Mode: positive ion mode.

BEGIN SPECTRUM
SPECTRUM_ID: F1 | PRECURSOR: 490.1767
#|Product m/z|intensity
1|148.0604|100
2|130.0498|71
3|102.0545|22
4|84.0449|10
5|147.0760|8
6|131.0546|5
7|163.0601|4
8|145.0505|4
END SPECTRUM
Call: Reads as magnesium adduct ion (MgC17H30N4O11+). Confidence 0.56. RT 0.3 min.

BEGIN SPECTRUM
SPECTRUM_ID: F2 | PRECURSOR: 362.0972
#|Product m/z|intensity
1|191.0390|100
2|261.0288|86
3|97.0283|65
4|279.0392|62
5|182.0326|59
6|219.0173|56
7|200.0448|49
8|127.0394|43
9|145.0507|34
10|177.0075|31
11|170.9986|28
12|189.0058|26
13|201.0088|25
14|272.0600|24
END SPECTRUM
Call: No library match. No confident formula. Precursor loses C6H10O5 to 200.0448, C6H12O6 to 182.0326. Fragments with one fitting formula: 127.0394 C6H7O3+. RT 0.4 min.

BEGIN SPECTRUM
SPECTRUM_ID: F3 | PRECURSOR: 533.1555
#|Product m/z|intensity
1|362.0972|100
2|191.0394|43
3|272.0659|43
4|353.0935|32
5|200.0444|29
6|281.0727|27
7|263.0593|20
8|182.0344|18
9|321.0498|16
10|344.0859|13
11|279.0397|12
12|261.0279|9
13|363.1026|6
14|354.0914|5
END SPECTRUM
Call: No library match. Ranked ion formulas (unconfirmed): C20H29N4O11S+, score 0.13. Precursor loses C6H12O6 to 353.0935. RT 0.4 min.

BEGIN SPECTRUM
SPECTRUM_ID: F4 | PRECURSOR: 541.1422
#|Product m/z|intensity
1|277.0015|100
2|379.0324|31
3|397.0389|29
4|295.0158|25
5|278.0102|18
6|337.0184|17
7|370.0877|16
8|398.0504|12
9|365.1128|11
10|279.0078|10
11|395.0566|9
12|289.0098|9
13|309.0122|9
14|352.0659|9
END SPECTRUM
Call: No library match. No confident formula. RT 0.5 min.

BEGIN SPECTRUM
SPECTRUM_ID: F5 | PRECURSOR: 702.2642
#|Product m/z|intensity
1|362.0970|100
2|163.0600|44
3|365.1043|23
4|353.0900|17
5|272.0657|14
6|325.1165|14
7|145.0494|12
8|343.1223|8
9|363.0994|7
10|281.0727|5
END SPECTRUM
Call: Tentative composition C24H48NO22+. Another ion of the same compound would help confirm this. RT 0.6 min.

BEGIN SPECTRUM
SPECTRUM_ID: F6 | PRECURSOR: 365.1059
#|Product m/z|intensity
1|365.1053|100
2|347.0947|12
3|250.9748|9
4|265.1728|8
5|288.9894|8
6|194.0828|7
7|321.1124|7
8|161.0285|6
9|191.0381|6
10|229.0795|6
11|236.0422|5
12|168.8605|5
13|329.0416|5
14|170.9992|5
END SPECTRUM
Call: Tentative composition C12H22NaO11+. A better scan would help confirm this. RT 0.9 min.

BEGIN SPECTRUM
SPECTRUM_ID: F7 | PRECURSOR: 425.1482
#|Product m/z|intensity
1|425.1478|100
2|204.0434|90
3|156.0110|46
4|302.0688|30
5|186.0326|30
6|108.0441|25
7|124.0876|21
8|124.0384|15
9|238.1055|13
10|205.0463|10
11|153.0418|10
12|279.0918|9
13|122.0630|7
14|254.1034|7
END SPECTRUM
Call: Ion C18H25N4O6S+, likely [M+H]+ of C18H24N4O6S; structure open. Confidence 0.90. RT 2.6 min.
Candidates for C18H24N4O6S [M+H]+, with the chance of each: Cc1cc(C)nc(NS(=O)(=O)c2ccc(NC3OC(C)C(O)C(O)C3O)cc2)n1 (in silico): 0.22; other: 0.78
Fragment ions: 425.1478 C18H25N4O6S+ (precursor); 302.0688 C12H16NO6S+; 279.0918 C12H15N4O2S+; 254.1034 C12H16NO5+; 238.1055 C10H14N4O3+•; 186.0326 C6H8N3O2S+; 156.0110 C6H6NO2S+; 153.0418 C7H7NO3+•; 124.0876 C6H10N3+; 124.0384 C6H6NO2+; 122.0630 C4H12NOS+; 108.0441 C6H6NO+

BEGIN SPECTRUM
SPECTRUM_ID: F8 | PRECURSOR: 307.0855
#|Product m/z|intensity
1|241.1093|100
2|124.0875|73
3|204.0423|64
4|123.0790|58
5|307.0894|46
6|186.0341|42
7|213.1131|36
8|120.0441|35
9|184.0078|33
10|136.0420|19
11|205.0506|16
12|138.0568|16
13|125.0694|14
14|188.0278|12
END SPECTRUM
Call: [M+H]+ of C13H14N4O3S; best candidate, uncertain: Cc1cc(C)nc(NS(=O)(=O)c2ccc(NC=O)cc2)n1. Class: Benzene and substituted derivatives. Confidence 0.69. RT 2.6 min.
Candidates for C13H14N4O3S [M+H]+, with the chance of each: Cc1cc(C)nc(NS(=O)(=O)c2ccc(NC=O)cc2)n1: 0.69; other: 0.31
Fragment ions: 307.0894 C13H15N4O3S+ (precursor); 241.1093 C13H13N4O+ (loss of H2O2S); 213.1131 C12H13N4+ (loss of CH2O3S); 188.0278 C9H6N3S+; 136.0420 C4H10NO2S+; 124.0875 C6H10N3+; 123.0790 C6H9N3+•; 120.0441 C7H6NO+

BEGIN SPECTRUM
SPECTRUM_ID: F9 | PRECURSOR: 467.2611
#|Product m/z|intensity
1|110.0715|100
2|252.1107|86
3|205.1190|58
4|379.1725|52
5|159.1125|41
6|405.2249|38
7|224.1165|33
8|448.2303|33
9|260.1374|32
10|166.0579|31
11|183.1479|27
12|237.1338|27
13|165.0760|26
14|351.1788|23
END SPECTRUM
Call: Tentative composition C23H40NaO8+. This spectrum alone may not be enough to confirm it. RT 3.1 min.

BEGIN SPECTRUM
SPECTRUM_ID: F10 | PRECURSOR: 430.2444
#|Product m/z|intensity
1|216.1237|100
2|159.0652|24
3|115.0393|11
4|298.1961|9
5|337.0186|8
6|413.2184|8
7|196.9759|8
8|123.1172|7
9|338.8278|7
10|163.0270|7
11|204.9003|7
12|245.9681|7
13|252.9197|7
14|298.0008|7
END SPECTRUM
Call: Tentative composition C21H36NO8+. A better scan would help confirm this. Confidence 0.76. RT 3.5 min.
Fragment ions: 413.2184 C21H33O8+ (loss of NH3); 216.1237 C10H18NO4+; 159.0652 C7H11O4+; 123.1172 C9H15+; 115.0393 C5H7O3+

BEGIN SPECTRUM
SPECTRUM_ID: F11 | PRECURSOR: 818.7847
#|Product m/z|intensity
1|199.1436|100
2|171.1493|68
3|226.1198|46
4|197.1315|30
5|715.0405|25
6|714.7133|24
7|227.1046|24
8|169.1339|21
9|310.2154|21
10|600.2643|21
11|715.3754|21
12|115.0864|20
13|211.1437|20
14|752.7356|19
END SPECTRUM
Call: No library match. No confident formula. Fragments with one fitting formula: 171.1493 C9H19N2O+, 169.1339 C9H17N2O+, 115.0864 C5H11N2O+. RT 3.8 min.

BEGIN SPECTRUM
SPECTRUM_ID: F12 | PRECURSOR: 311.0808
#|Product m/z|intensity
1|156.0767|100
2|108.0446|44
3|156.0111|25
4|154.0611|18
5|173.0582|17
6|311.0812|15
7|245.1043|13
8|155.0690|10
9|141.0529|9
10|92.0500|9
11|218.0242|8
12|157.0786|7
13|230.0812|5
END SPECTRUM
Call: [M+H]+ of C12H14N4O4S, probably Sulfadimethoxine, COc1cc(NS(=O)(=O)c2ccc(N)cc2)nc(OC)n1. Confidence 0.78. RT 3.9 min.
Candidates for C12H14N4O4S [M+H]+, with the chance of each: Sulfadimethoxine, COc1cc(NS(=O)(=O)c2ccc(N)cc2)nc(OC)n1: 0.78; sulphamoprine, COc1cc(OC)nc(NS(=O)(=O)c2ccc(N)cc2)n1: 0.09; Sulfadoxine, COc1ncnc(NS(=O)(=O)c2ccc(N)cc2)c1OC: 0.05; other: 0.08
Fragment ions: 311.0812 C12H15N4O4S+ (precursor); 245.1043 C12H13N4O2+ (loss of H2O2S); 173.0582 C9H7N3O+•; 156.0767 C6H10N3O2+ from *Nc1cc(OC)nc(OC)n1; 156.0111 C6H6NO2S+ from *S(=O)(=O)c1ccc(N)cc1; 154.0611 C6H8N3O2+ from *Nc1cc(OC)nc(OC)n1; 108.0446 C6H6NO+; 92.0500 C6H6N+ from *c1ccc(N)cc1

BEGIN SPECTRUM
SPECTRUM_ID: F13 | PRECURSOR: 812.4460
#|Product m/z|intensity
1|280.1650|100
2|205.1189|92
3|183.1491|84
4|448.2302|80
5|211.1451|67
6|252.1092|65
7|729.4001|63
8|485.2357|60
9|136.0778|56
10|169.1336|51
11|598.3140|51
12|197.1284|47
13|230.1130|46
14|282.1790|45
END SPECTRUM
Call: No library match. No confident formula. Fragments with one fitting formula: 169.1336 C9H17N2O+. RT 4.0 min.

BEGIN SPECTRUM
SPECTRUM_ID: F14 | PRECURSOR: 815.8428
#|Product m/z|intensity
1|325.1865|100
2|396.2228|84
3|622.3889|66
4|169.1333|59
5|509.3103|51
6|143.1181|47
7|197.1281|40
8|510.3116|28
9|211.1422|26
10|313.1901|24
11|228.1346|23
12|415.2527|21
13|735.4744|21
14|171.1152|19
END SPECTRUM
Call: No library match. No confident formula. Fragments with one fitting formula: 143.1181 C7H15N2O+. RT 4.6 min.

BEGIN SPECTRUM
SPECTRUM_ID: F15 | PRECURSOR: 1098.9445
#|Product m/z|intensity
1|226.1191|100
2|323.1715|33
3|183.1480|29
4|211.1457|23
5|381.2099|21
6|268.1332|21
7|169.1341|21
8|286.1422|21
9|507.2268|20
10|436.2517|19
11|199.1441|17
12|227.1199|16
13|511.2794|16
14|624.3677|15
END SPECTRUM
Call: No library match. No confident formula. Fragments with one fitting formula: 169.1341 C9H17N2O+. RT 5.0 min.

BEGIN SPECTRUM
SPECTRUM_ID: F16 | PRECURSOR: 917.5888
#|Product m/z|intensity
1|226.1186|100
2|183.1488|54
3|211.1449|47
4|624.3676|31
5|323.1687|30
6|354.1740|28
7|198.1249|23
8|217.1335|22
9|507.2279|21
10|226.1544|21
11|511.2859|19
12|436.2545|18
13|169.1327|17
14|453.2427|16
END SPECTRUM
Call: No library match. No confident formula. RT 5.1 min.

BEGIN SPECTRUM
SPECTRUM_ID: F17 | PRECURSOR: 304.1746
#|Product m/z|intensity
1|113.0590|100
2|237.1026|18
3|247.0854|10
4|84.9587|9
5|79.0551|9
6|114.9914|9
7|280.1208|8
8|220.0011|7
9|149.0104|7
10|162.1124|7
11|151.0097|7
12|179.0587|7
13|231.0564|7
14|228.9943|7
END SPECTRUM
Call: Tentative composition C14H26NO6+. Class: Carboxylic acids and derivatives. Confidence 0.52. RT 5.1 min.
Candidates for C14H22O6 [M+NH4]+, with the chance of each: C=C(C)C(=O)OCCOCCOCCOC(=O)C(=C)C: 0.44; other: 0.56
Fragment ions: 162.1124 C7H16NO3+; 113.0590 C6H9O2+; 79.0551 C6H7+

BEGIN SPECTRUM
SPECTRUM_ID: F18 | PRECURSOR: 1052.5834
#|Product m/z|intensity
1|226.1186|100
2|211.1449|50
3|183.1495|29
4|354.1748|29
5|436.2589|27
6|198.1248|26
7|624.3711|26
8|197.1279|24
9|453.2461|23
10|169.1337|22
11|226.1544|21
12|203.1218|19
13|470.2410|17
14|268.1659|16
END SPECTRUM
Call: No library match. No confident formula. Fragments with one fitting formula: 169.1337 C9H17N2O+. RT 5.2 min.

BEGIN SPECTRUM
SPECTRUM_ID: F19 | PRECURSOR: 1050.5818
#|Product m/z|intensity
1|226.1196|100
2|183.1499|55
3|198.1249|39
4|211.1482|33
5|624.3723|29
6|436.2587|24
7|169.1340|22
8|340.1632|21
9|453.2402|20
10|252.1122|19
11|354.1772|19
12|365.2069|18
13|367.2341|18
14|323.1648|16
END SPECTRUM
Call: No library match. No confident formula. Fragments with one fitting formula: 169.1340 C9H17N2O+. RT 5.4 min.

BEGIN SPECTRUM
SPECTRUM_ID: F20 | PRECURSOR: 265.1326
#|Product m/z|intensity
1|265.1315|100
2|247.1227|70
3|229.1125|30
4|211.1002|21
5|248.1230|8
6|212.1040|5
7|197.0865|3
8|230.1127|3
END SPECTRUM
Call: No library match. No confident formula. Precursor loses H2O to 247.1227, 2 H2O to 229.1125, 3 H2O to 211.1002. RT 6.1 min.

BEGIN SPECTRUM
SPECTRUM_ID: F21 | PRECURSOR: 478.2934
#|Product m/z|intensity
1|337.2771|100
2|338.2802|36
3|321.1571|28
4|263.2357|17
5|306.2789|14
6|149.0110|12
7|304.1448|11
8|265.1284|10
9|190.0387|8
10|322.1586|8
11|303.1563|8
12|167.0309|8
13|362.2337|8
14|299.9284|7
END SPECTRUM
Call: Ion formula C23H45NO7P+; adduct and structure open. RT 6.2 min.

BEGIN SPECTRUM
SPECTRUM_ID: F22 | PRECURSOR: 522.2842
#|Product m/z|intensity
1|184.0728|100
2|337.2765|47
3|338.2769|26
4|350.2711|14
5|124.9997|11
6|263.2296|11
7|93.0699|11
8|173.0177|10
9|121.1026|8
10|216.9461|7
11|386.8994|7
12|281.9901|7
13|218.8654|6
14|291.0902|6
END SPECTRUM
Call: Tentative composition C24H45NO9P+. Class: Glycerophospholipids. A better scan would help confirm this. Confidence 0.78. RT 6.3 min.
Fragment ions: 184.0728 C5H15NO4P+; 124.9997 C2H6O4P+; 93.0699 C7H9+

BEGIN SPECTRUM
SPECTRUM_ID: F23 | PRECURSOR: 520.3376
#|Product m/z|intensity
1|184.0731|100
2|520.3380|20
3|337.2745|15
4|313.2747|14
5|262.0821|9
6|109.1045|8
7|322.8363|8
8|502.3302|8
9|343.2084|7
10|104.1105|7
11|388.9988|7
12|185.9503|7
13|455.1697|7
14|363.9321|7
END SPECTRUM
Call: Tentative composition C26H51NO7P+. Class: Glycerophospholipids. Confidence 0.59. RT 6.4 min.
Fragment ions: 520.3380 C26H51NO7P+ (precursor); 502.3302 C26H49NO6P+ (loss of H2O); 337.2745 C21H37O3+; 313.2747 C19H37O3+; 184.0731 C5H15NO4P+

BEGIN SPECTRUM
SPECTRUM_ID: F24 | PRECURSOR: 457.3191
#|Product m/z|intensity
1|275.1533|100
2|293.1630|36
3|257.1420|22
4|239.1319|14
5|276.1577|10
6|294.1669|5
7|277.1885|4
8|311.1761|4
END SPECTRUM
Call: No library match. Ranked ion formulas (unconfirmed): C24H46N2O4P+, score 0.59. The first would be C24H45N2O4P as [M+H]+. If C24H46N2O4P+: fragment formulas: 311.1761 C17H28O3P+, 293.1630 C12H26N2O4P+, 275.1533 C12H24N2O3P+. RT 6.9 min.

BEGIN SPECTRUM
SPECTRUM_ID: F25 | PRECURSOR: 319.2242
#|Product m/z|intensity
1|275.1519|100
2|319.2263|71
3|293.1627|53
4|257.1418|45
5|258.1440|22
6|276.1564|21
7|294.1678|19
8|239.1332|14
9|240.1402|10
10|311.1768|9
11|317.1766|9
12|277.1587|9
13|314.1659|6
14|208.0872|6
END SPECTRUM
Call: Tentative composition C18H32NaO3+. Another ion of the same compound would help confirm this. Some main peaks are unassigned, so the spectrum may be mixed. RT 6.9 min.

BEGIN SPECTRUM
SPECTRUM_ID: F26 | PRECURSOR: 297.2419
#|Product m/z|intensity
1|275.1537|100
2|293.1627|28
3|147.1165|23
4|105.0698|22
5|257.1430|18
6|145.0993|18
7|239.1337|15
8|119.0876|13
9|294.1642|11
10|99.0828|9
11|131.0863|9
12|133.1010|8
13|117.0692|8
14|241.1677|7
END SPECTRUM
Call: Tentative composition C18H33O3+. Some main peaks are unassigned, so the spectrum may be mixed. RT 7.0 min.

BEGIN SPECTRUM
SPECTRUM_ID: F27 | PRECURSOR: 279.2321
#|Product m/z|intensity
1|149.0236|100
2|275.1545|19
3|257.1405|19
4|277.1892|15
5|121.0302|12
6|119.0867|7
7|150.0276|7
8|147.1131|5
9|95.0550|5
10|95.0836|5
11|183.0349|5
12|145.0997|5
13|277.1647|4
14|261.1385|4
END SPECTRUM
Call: Tentative composition C18H31O2+. A better scan would help confirm this. Some main peaks are unassigned, so the spectrum may be mixed. RT 7.0 min.

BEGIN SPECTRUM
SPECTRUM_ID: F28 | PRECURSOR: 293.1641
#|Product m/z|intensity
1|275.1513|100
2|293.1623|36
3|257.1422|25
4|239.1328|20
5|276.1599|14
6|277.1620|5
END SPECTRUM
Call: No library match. No confident formula. Precursor loses 2 H2O to 257.1422, 3 H2O to 239.1328. RT 7.0 min.

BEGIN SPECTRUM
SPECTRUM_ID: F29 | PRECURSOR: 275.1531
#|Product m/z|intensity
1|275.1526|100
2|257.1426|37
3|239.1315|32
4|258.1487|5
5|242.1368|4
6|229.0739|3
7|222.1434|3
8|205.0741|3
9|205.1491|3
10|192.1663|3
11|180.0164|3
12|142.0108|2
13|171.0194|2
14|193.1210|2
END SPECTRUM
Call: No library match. No confident formula. Precursor loses H2O to 257.1426, 2 H2O to 239.1315. RT 7.0 min.

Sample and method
Species: Homo sapiens
Instrument: maXis
Run details: extract: methanol-water (4:1); method: positive ESI, C18 RP-UPLC, maXis Impact, 5 uL injection; material: breast milk; clinical group: healthy
Repository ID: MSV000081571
